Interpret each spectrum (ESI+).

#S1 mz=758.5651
    {146.9835, 7} C4H4O4P+
    {184.0737, 100}
    {185.0779, 15}
    {697.4817, 4}
    {755.5327, 7}
    {756.5529, 4}
    {758.5717, 16} C42H81NO8P+ precursor
Result: Likely the lipid PC 34:2 (C42H80NO8P, [M+H]+). A better scan would help confirm this. Eluted at 17.3 min.

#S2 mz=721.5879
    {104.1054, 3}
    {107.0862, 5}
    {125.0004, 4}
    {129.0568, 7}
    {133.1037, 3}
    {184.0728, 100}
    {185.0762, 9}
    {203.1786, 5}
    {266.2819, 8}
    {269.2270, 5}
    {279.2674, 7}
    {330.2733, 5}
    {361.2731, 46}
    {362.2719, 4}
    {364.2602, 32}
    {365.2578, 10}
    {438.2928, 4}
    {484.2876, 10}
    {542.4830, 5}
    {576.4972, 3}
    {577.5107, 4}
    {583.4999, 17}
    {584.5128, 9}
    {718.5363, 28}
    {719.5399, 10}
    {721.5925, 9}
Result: Likely the lipid PC O-32:0 (C40H82NO7P, [M+H]+). What was isolated is the M+1 isotope of that ion. Eluted at 16.0 min.

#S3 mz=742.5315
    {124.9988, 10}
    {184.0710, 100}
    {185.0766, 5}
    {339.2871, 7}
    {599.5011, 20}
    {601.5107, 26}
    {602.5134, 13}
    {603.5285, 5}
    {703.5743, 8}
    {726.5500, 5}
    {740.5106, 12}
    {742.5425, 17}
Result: Composition C41H77NO8P+; not identified further. Eluted at 16.0 min.

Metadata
Sample origin: Homo sapiens
Mass spectrometer: maXis
Preparation in this study: Tissue sections extracted with ethyl acetate:methanol:water 2:2:1 (1 ml/g), dried, analysed by LC-MS/MS on a maXis high-resolution QTOF.
Material: lung tissue
Clinical group: cystic fibrosis
Extract: ethyl acetate:methanol:water 2:2:1
Data set: Cystic Fibrosis Human lung tissue
Tags: cystic fibrosis, human tissue, lung
